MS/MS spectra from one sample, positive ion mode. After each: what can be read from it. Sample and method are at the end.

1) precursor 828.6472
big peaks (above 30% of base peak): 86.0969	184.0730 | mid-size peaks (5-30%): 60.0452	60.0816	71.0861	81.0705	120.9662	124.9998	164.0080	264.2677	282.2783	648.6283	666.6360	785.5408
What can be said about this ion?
Small ions: 86.0969 C5H12N+, 81.0705 C6H9+, 71.0861 C5H11+, 60.0816 C3H10N+, 60.0452 C2H6NO+. The spectrum may be mixed. tR 800 s. Energy setting: 40.

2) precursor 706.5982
big peaks (above 30% of base peak): 81.0706 [C6H9+]	84.0813	102.0915	123.1167 [C9H15+]	145.0493 [C6H9O4+]	202.1069 [C9H16NO4+] | mid-size peaks (5-30%): 57.0707 [C4H9+]	67.0549 [C5H7+]	88.1125	99.0444 [C5H7O2+]	216.1234 [C10H18NO4+]	283.2633 [C18H35O2+]	340.3196	565.5518
What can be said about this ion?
Ion formula probably C43H80NO6+. The call may need more than this one scan. (p = 0.75) The spectrum may be mixed. tR 802 s. Energy setting: 40.

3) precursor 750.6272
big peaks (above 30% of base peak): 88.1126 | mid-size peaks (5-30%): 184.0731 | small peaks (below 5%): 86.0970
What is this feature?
Tentatively the lipid PC O-34:0 (C42H86NO7P, [M+H]+). What was isolated is the M+2 isotope of that ion. (p = 0.68) The spectrum may be mixed. tR 802 s. Energy setting: 40.

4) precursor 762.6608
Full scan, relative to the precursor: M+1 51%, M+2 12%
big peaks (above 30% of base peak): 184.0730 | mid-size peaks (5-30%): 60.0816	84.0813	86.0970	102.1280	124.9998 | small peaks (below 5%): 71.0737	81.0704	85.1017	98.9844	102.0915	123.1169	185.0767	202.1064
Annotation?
Small ions: 102.1280 C6H16N+, 86.0970 C5H12N+, 84.0813 C5H10N+, 60.0816 C3H10N+. tR 802 s. Energy setting: 40.

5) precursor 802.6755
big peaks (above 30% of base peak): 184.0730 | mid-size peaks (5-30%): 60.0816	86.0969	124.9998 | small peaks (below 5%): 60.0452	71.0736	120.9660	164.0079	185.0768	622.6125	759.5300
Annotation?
Small ions: 86.0969 C5H12N+, 60.0816 C3H10N+. The spectrum may be mixed. tR 803 s. Energy setting: 40.

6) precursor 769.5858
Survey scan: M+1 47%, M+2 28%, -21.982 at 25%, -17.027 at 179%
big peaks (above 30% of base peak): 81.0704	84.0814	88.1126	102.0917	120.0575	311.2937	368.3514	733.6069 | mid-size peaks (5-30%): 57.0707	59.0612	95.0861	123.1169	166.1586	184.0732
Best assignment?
Small ions: 123.1169 C9H15+, 95.0861 C7H11+, 88.1126 C5H14N+, 84.0814 C5H10N+, 81.0704 C6H9+, 59.0612 C2H7N2+, 57.0707 C4H9+. Possible markers: 84.0814 (lysine or pipecolate immonium). tR 803 s. Energy setting: 40.

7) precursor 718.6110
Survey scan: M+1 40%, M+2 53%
big peaks (above 30% of base peak): 184.0731 [C5H15NO4P+] | mid-size peaks (5-30%): 60.0816 [C3H10N+]	86.0970 [C5H12N+]	124.9999 [C2H6O4P+] | small peaks (below 5%): 71.0736
Identity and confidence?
Ion formula probably C41H85NO6P+. (p = 0.81). tR 804 s. Energy setting: 40.

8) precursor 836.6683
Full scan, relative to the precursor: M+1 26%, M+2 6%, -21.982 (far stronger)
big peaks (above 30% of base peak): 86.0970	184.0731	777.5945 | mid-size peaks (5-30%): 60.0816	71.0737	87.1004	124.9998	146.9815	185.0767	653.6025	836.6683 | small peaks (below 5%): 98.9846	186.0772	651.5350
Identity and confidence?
Ion formula probably C47H93N2NaO6P+. Class: Sphingolipids. What was isolated is the M+1 isotope of that ion. (p = 0.90). tR 804 s. Energy setting: 40.

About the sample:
Source: Mus musculus
Mass spectrometer: Thermo Q Exactive Plus Orbitrap
Treatment: sham surgery (control)
Genotype: Fgf21 floxed control (wild type)
Time: 3 days post-surgery
Method: positive ion mode, reversed phase C18
Material: heart
Run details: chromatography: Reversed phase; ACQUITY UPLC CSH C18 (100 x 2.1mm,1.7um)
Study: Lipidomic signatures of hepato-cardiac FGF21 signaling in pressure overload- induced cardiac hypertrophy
